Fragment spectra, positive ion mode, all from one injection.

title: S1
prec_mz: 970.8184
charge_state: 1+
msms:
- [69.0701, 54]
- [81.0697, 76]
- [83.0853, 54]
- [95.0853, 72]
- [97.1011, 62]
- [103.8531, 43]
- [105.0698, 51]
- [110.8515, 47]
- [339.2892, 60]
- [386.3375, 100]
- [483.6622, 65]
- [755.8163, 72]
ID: Ion C57H113NO8P+, likely [M+NH4]+ of C57H109O8P; structure open. A better scan would help confirm this. Retention 1383 s.
Peak formulas, by exact mass: 69.0701: C5H9+; 81.0697: C6H9+; 83.0853: C6H11+; 95.0853: C7H11+; 97.1011: C7H13+; 105.0698: C8H9+; 339.2892: C21H39O3+

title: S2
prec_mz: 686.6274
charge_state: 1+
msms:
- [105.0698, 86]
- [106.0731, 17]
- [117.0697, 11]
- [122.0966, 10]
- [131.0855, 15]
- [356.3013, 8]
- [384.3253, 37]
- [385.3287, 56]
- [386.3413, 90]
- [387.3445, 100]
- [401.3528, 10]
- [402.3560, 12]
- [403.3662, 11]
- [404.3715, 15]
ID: Fragments with one fitting formula: 131.0855 C10H11+, 122.0966 C8H12N+, 117.0697 C9H9+, 105.0698 C8H9+. Retention 1383 s.

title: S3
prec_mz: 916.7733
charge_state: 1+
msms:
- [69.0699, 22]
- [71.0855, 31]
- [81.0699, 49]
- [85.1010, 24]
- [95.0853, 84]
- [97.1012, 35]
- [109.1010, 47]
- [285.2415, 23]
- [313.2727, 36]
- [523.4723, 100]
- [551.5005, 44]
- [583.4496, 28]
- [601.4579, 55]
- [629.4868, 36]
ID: Fragments with one fitting formula: 109.1010 C8H13+, 97.1012 C7H13+, 95.0853 C7H11+, 85.1010 C6H13+, 81.0699 C6H9+, 71.0855 C5H11+, 69.0699 C5H9+. Retention 1385 s.

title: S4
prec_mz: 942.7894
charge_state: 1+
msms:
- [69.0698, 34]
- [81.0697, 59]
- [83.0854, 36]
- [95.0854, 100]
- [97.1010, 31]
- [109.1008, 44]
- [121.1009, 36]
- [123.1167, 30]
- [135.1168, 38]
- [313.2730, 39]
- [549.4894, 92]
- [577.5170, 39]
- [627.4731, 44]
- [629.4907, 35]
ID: Fragments with one fitting formula: 135.1168 C10H15+, 123.1167 C9H15+, 121.1009 C9H13+, 109.1008 C8H13+, 97.1010 C7H13+, 95.0854 C7H11+, 83.0854 C6H11+, 81.0697 C6H9+, 69.0698 C5H9+. Retention 1387 s.

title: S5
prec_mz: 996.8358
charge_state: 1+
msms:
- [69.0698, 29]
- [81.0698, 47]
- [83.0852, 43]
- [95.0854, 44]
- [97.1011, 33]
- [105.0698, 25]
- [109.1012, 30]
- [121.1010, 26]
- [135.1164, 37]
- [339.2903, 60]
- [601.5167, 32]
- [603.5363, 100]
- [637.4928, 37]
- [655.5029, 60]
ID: Fragments with one fitting formula: 135.1164 C10H15+, 121.1010 C9H13+, 109.1012 C8H13+, 105.0698 C8H9+, 97.1011 C7H13+, 95.0854 C7H11+, 83.0852 C6H11+, 81.0698 C6H9+, 69.0698 C5H9+. Retention 1416 s.

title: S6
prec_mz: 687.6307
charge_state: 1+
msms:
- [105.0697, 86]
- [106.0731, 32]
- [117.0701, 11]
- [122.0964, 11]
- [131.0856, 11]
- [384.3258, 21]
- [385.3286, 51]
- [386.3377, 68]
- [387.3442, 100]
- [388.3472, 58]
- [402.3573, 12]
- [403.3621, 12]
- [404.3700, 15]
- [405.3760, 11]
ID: Fragments with one fitting formula: 131.0856 C10H11+, 122.0964 C8H12N+, 117.0701 C9H9+, 105.0697 C8H9+. Retention 1425 s.

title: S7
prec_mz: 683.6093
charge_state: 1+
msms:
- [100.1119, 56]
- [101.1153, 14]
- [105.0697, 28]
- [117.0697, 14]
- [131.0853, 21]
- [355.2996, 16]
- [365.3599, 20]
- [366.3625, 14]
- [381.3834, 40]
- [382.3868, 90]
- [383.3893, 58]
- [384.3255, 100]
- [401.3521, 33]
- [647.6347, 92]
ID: Fragments with one fitting formula: 131.0853 C10H11+, 117.0697 C9H9+, 105.0697 C8H9+, 100.1119 C6H14N+. The spectrum may be mixed. Retention 1432 s.

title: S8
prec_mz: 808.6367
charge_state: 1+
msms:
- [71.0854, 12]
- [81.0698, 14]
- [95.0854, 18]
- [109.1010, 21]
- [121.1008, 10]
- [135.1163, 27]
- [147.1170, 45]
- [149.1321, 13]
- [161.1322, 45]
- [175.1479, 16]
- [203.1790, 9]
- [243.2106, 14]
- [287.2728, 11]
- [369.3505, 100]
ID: Fragments with one fitting formula: 161.1322 C12H17+, 149.1321 C11H17+, 147.1170 C11H15+, 135.1163 C10H15+, 121.1008 C9H13+, 109.1010 C8H13+, 95.0854 C7H11+, 81.0698 C6H9+, 71.0854 C5H11+. Retention 1435 s.

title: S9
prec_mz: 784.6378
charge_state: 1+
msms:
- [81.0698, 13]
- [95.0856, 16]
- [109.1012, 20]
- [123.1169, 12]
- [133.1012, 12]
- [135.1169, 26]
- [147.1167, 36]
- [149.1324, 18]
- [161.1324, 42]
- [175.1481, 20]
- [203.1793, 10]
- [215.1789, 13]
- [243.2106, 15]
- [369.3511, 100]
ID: Fragments with one fitting formula: 161.1324 C12H17+, 149.1324 C11H17+, 147.1167 C11H15+, 135.1169 C10H15+, 133.1012 C10H13+, 123.1169 C9H15+, 109.1012 C8H13+, 95.0856 C7H11+, 81.0698 C6H9+. Retention 1454 s.

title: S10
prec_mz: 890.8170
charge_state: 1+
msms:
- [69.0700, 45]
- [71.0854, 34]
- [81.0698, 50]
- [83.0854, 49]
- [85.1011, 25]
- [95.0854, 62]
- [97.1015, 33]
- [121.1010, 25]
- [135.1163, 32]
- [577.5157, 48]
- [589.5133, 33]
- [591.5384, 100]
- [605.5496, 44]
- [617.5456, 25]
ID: Ion formula C56H108NO6+; adduct and structure open. Likely class: Glycerolipids. Retention 1469 s.
Peak formulas, by exact mass: 69.0700: C5H9+; 71.0854: C5H11+; 81.0698: C6H9+; 83.0854: C6H11+; 85.1011: C6H13+; 95.0854: C7H11+; 97.1015: C7H13+; 121.1010: C9H13+; 135.1163: C10H15+; 605.5496: C39H73O4+

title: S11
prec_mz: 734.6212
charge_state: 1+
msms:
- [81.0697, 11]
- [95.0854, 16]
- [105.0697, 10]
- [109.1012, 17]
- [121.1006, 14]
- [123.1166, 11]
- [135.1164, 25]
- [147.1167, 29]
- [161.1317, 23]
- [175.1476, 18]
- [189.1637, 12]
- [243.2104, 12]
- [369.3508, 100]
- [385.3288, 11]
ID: Tentative formulas, best first: C45H85NO4P+ 0.17. Fragments with one fitting formula: 161.1317 C12H17+, 147.1167 C11H15+, 135.1164 C10H15+, 123.1166 C9H15+, 121.1006 C9H13+, 109.1012 C8H13+, 105.0697 C8H9+, 95.0854 C7H11+, 81.0697 C6H9+. Retention 1472 s.

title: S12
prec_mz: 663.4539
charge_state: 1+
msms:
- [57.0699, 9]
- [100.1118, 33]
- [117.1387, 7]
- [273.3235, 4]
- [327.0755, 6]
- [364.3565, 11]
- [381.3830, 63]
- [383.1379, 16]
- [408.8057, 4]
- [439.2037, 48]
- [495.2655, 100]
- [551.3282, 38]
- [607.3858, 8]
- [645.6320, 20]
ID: Best ion formula, uncertain: C42H64O4P+. The call may need more than this one scan. Retention 1481 s.
Peak formulas, by exact mass: 57.0699: C4H9+; 439.2037: C26H32O4P+; 495.2655: C30H40O4P+ (loss of C12H24); 551.3282: C34H48O4P+ (loss of C8H16)
Ranked candidates for C42H63O4P [M+H]+: Tris(2,4-di-tert-butylphenyl)phosphate, CC(C)(C)c1ccc(OP(=O)(Oc2ccc(C(C)(C)C)cc2C(C)(C)C)Oc2ccc(C(C)(C)C)cc2C(C)(C)C)c(C(C)(C)C)c1, p=0.13; tris[4-(2,4,4-trimethylpentan-2-yl)phenyl] phosphate, CC(C)(C)CC(C)(C)c1ccc(OP(=O)(Oc2ccc(C(C)(C)CC(C)(C)C)cc2)Oc2ccc(C(C)(C)CC(C)(C)C)cc2)cc1, p=0.04; tris(4-octylphenyl) phosphate, CCCCCCCCc1ccc(OP(=O)(Oc2ccc(CCCCCCCC)cc2)Oc2ccc(CCCCCCCC)cc2)cc1, p=0.03; tris(3,5-ditert-butylphenyl) phosphate, CC(C)(C)c1cc(OP(=O)(Oc2cc(C(C)(C)C)cc(C(C)(C)C)c2)Oc2cc(C(C)(C)C)cc(C(C)(C)C)c2)cc(C(C)(C)C)c1, p=0.03; tris(3,4-ditert-butylphenyl) phosphate, CC(C)(C)c1ccc(OP(=O)(Oc2ccc(C(C)(C)C)c(C(C)(C)C)c2)Oc2ccc(C(C)(C)C)c(C(C)(C)C)c2)cc1C(C)(C)C, p=0.03; none of these, p=0.74

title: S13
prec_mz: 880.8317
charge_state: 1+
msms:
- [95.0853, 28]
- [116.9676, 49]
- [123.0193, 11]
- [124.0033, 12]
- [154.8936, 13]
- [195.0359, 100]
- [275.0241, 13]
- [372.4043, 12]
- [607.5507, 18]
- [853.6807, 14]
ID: Best ion formula, uncertain: C55H110NO6+. Some main peaks are unassigned, so the spectrum may be mixed. Retention 1502 s.

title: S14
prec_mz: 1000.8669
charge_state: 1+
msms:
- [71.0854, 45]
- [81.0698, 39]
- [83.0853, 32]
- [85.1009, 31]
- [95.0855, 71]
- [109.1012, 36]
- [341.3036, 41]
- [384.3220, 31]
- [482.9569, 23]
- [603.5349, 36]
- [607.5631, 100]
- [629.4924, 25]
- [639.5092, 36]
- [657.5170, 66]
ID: Fragments with one fitting formula: 109.1012 C8H13+, 95.0855 C7H11+, 85.1009 C6H13+, 83.0853 C6H11+, 81.0698 C6H9+, 71.0854 C5H11+. Retention 1505 s.

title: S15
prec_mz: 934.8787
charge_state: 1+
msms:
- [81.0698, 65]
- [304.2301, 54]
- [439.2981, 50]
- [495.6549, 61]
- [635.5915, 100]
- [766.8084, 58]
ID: Best ion formula, uncertain: C59H116NO6+. Retention 1537 s.

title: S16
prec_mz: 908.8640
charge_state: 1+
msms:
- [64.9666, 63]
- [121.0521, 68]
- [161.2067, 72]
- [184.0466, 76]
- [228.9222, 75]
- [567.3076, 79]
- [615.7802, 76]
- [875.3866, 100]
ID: Best ion formula, uncertain: C57H114NO6+. Some main peaks are unassigned, so the spectrum may be mixed. Retention 1546 s.

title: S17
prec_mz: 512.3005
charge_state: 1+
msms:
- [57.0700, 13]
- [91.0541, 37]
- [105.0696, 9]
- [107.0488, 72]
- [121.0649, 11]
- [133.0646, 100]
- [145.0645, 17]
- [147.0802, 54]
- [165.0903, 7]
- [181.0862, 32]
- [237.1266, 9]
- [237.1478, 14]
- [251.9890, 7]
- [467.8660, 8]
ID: Best ion formula, uncertain: C30H42NO6+. Retention 1561 s.
Peak formulas, by exact mass: 57.0700: C4H9+; 91.0541: C7H7+; 105.0696: C8H9+; 107.0488: C7H7O+; 121.0649: C8H9O+; 133.0646: C9H9O+; 145.0645: C10H9O+; 147.0802: C10H11O+; 165.0903: C10H13O2+; 181.0862: C10H13O3+; 237.1266: C17H17O+; 237.1478: C14H21O3+

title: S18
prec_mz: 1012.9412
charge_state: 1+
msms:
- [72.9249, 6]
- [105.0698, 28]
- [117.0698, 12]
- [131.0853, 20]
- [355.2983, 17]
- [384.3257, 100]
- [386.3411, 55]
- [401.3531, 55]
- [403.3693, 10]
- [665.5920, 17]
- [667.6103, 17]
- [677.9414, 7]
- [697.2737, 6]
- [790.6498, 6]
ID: Fragments with one fitting formula: 131.0853 C10H11+, 117.0698 C9H9+, 105.0698 C8H9+. Retention 1563 s.

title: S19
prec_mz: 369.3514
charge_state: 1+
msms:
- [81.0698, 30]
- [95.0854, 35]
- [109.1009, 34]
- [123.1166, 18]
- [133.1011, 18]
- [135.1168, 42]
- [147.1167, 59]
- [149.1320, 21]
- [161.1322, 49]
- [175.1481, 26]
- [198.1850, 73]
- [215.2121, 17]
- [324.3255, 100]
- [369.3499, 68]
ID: Ion formula C27H45+; adduct and structure open. Likely class: Steroids and steroid derivatives. Retention 1570 s.
Peak formulas, by exact mass: 81.0698: C6H9+; 95.0854: C7H11+; 109.1009: C8H13+; 123.1166: C9H15+; 133.1011: C10H13+; 135.1168: C10H15+; 147.1167: C11H15+; 149.1320: C11H17+; 161.1322: C12H17+; 175.1481: C13H19+ (loss of C14H26); 369.3499: C27H45+ precursor
Ranked candidates: Cholesterol, CC(C)CCCC(C)C1CCC2C3CC=C4CC(O)CCC4(C)C3CCC12C as [M+H-H2O]+, p=0.29; 5-beta-cholestan-3-beta,6-beta-diol, CC(C)CCCC(C)C1CCC2C3CC(O)C4CC(O)CCC4(C)C3CCC12C as [M+H-2H2O]+, p=0.10; CC(C)CCCC(C)C1CCC2C3CCC4CC(O)CC(O)C4(C)C3CCC12C as [M+H-2H2O]+, p=0.05; 5beta-cholestane-3alpha,7alpha-diol, CC(C)CCCC(C)C1CCC2C3C(O)CC4CC(O)CCC4(C)C3CCC12C as [M+H-2H2O]+, p=0.04; 5alpha-Hydroxycholesterol, CC(C)CCCC(C)C1CCC2C3CCC4(O)CC(O)CCC4(C)C3CCC12C as [M+H-2H2O]+, p=0.03; none of these, p=0.49

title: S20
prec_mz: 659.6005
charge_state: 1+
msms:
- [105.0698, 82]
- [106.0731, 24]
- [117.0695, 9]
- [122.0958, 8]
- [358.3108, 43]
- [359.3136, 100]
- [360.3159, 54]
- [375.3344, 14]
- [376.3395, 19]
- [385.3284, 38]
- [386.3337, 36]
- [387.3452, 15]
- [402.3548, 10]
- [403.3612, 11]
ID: Fragments with one fitting formula: 122.0958 C8H12N+, 117.0695 C9H9+, 105.0698 C8H9+. Retention 1642 s.

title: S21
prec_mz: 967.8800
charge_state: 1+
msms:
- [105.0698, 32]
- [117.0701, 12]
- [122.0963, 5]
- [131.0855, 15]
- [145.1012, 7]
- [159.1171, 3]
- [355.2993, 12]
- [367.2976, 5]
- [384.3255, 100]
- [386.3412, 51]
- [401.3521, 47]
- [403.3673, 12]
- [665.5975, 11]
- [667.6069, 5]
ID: Fragments with one fitting formula: 145.1012 C11H13+, 131.0855 C10H11+, 117.0701 C9H9+, 105.0698 C8H9+. Retention 1653 s.

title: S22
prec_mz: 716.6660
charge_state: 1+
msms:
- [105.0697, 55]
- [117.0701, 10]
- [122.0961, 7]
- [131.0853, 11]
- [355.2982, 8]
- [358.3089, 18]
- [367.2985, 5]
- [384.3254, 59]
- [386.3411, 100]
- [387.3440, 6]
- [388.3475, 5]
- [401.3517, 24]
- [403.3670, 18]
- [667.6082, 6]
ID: Tentative formulas, best first: C45H86N3O3+ 0.43. Fragments with one fitting formula: 131.0853 C10H11+, 122.0961 C8H12N+, 117.0701 C9H9+, 105.0697 C8H9+. Retention 1706 s.

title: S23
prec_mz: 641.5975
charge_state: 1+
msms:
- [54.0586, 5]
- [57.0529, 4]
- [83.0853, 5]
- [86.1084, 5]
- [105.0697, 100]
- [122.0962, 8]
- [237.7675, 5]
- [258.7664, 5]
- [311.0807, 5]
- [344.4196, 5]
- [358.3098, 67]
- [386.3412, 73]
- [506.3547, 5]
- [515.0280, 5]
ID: Ion C42H77N2O2+, likely [M+H]+ of C42H76N2O2; structure open. Retention 1738 s.
Peak formulas, by exact mass: 83.0853: C6H11+; 105.0697: C8H9+; 122.0962: C8H12N+; 358.3098: C24H40NO+; 386.3412: C26H44NO+
Ranked candidates for C42H76N2O2 [M+H]+: CCCCCCCCCCCCCCCCCC(=O)NCc1cccc(CNC(=O)CCCCCCCCCCCCCCC)c1 (in silico), p=0.21; none of these, p=0.79

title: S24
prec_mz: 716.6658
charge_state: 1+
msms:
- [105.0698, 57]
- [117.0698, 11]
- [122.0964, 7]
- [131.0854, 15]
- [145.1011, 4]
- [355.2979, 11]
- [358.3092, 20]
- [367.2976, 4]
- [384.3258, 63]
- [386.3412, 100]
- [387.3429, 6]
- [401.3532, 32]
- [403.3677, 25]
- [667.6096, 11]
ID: Tentative formulas, best first: C45H86N3O3+ 0.49. Fragments with one fitting formula: 131.0854 C10H11+, 122.0964 C8H12N+, 117.0698 C9H9+, 105.0698 C8H9+. Retention 1747 s.

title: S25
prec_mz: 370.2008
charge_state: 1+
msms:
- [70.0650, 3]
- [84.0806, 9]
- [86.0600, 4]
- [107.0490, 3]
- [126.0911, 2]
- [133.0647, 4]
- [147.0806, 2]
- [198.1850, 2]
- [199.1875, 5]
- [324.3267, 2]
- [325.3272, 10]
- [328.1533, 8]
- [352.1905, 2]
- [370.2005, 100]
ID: Ion formula C22H28NO4+; adduct and structure open. Retention 1782 s.
Peak formulas, by exact mass: 70.0650: C4H8N+; 84.0806: C5H10N+; 86.0600: C4H8NO+; 107.0490: C7H7O+; 126.0911: C7H12NO+; 133.0647: C9H9O+; 147.0806: C10H11O+; 328.1533: C19H22NO4+ (loss of C3H6); 352.1905: C22H26NO3+ (loss of H2O); 370.2005: C22H28NO4+ precursor

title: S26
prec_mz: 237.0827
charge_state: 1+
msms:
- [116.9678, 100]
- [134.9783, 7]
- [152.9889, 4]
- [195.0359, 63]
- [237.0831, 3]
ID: Probably not a sample metabolite as such: calcium adduct ion, CaC8H21O3S+. Retention 1845 s.

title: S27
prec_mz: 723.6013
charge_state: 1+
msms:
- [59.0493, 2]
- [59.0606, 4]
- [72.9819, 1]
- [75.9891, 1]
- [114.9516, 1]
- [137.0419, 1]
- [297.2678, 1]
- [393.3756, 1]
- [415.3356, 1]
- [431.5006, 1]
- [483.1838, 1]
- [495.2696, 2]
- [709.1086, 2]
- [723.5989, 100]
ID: Fragments with one fitting formula: 59.0606 C2H7N2+, 59.0493 C3H7O+. Retention 1886 s.

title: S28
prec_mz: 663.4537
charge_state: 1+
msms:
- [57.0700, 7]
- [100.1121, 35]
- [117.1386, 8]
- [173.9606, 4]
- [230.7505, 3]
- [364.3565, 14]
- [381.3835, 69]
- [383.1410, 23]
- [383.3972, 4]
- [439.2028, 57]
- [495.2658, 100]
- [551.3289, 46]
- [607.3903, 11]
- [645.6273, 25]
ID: Best ion formula, uncertain: C42H64O4P+. The call may need more than this one scan. Retention 1910 s.
Peak formulas, by exact mass: 57.0700: C4H9+; 383.1410: C22H24O4P+; 439.2028: C26H32O4P+; 495.2658: C30H40O4P+ (loss of C12H24); 551.3289: C34H48O4P+ (loss of C8H16); 607.3903: C38H56O4P+ (loss of C4H8)
Ranked candidates for C42H63O4P [M+H]+: Tris(2,4-di-tert-butylphenyl)phosphate, CC(C)(C)c1ccc(OP(=O)(Oc2ccc(C(C)(C)C)cc2C(C)(C)C)Oc2ccc(C(C)(C)C)cc2C(C)(C)C)c(C(C)(C)C)c1, p=0.12; tris[4-(2,4,4-trimethylpentan-2-yl)phenyl] phosphate, CC(C)(C)CC(C)(C)c1ccc(OP(=O)(Oc2ccc(C(C)(C)CC(C)(C)C)cc2)Oc2ccc(C(C)(C)CC(C)(C)C)cc2)cc1, p=0.03; tris(4-octylphenyl) phosphate, CCCCCCCCc1ccc(OP(=O)(Oc2ccc(CCCCCCCC)cc2)Oc2ccc(CCCCCCCC)cc2)cc1, p=0.03; tris(3,5-ditert-butylphenyl) phosphate, CC(C)(C)c1cc(OP(=O)(Oc2cc(C(C)(C)C)cc(C(C)(C)C)c2)Oc2cc(C(C)(C)C)cc(C(C)(C)C)c2)cc(C(C)(C)C)c1, p=0.03; none of these, p=0.79

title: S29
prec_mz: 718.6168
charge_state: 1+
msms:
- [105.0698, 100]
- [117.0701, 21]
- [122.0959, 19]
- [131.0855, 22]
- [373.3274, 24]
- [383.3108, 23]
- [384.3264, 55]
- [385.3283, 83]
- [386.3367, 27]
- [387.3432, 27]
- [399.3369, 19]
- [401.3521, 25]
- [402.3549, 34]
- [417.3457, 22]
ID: Fragments with one fitting formula: 131.0855 C10H11+, 122.0959 C8H12N+, 117.0701 C9H9+, 105.0698 C8H9+. Retention 1923 s.

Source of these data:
Species: Homo sapiens
Acquired on: Thermo Q Exactive Orbitrap
Preparation in this study: Cells washed with saline, scraped into cold methanol with internal standards; polar lipids analysed on a C18 column (A549 also on C30), positive mode, Q Exactive Orbitrap, full scan 220-2500 m/z at 140,000 resolution.
Material: lung cancer cells
Treatment: 13C3 serine tracer
Genotype: wild type
Method: reversed phase C30, positive mode
Time: 24 hours
Strain: A549
Title: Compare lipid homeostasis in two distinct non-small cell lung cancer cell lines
